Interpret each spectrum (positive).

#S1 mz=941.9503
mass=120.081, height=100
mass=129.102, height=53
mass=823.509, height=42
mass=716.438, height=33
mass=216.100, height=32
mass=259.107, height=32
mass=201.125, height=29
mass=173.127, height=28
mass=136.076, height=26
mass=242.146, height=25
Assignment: Unknown. Eluted at 7.0 min.

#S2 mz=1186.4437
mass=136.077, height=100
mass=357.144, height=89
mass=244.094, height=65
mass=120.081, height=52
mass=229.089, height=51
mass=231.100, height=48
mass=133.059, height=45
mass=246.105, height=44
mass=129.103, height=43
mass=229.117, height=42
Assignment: Unknown. Eluted at 7.1 min.

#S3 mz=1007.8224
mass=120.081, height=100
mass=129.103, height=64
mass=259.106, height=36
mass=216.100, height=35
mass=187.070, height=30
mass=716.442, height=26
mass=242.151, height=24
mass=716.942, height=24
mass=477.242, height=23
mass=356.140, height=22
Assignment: No annotation. Eluted at 6.9 min.

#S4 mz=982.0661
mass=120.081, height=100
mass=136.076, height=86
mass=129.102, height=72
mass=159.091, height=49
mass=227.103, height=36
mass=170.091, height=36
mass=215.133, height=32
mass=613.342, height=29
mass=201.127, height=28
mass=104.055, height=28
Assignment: No confident match or formula. Eluted at 7.2 min.

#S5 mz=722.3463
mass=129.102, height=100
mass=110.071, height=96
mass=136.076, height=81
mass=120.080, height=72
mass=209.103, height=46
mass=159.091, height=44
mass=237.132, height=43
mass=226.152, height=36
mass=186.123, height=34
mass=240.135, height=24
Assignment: Small ions: 136.076 C8H10NO+. Eluted at 6.9 min.

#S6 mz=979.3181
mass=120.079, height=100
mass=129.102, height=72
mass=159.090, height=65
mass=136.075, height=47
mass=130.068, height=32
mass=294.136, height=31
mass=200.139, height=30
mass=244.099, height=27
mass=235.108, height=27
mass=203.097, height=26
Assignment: Not annotated. Eluted at 7.2 min.

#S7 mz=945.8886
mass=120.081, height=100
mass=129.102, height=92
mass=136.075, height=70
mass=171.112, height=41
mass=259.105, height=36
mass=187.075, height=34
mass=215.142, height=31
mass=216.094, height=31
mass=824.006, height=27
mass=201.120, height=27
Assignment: Unassigned. Eluted at 7.1 min.

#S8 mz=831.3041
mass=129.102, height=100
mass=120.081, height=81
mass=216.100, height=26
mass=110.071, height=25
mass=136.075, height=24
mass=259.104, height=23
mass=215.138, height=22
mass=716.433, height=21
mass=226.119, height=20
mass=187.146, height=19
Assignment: Unknown. Eluted at 6.9 min.

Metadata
Organism or sample type: Homo sapiens
MS platform: maXis
Study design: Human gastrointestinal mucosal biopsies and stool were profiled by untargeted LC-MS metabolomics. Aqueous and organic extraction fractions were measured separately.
This injection: method: aqueous extract, maXis; material: gastrointestinal mucosal biopsy or stool
Title: Human dataset
Keywords: Human, Gastrointestinal tract
Repository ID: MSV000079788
